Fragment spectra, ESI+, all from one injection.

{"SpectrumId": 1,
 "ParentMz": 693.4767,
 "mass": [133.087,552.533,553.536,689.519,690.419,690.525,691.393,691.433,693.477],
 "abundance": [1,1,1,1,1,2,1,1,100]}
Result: Tentative composition C36H69O12+. A better scan would help confirm this. Observed at 393 s.

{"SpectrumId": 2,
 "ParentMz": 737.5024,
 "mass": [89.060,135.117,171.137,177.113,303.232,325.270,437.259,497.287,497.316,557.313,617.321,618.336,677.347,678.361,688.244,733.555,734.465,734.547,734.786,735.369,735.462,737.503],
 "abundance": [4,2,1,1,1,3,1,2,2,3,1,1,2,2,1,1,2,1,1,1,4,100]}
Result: Tentative composition C36H74NaO13+. This ion alone may not settle the call. Observed at 393 s.

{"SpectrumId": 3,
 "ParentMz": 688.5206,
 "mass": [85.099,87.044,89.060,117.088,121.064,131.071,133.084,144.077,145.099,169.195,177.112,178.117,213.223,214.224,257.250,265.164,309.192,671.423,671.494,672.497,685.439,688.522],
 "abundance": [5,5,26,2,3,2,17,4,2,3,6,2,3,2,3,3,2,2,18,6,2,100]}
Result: Ion C34H74NO12+, likely [M+NH4]+ of C34H70O12; structure open. Class: Organooxygen compounds. Observed at 392 s.
Ranked candidates for C34H70O12 [M+NH4]+: CCCCCCCCCCCCOCCOCCOCCOCCOCCOCCOCCOCCOCCOCCOCCO, p=0.48; other, p=0.52
Assigned peaks: 688.522 precursor; 671.494 C34H71O12+ (NH3 lost); 265.164 C12H25O6+; 177.112 C8H17O4+; 169.195 C12H25+; 131.071 C6H11O3+; 121.064 C8H9O+; 89.060 C4H9O2+; 87.044 C4H7O2+

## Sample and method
Organism: Homo sapiens
Mass spectrometer: maXis
Study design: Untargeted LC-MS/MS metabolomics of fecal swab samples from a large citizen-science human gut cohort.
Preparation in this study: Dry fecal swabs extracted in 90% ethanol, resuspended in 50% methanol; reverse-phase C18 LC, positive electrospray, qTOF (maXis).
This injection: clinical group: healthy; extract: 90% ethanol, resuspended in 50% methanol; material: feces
Title: AmericanGut3K dataset
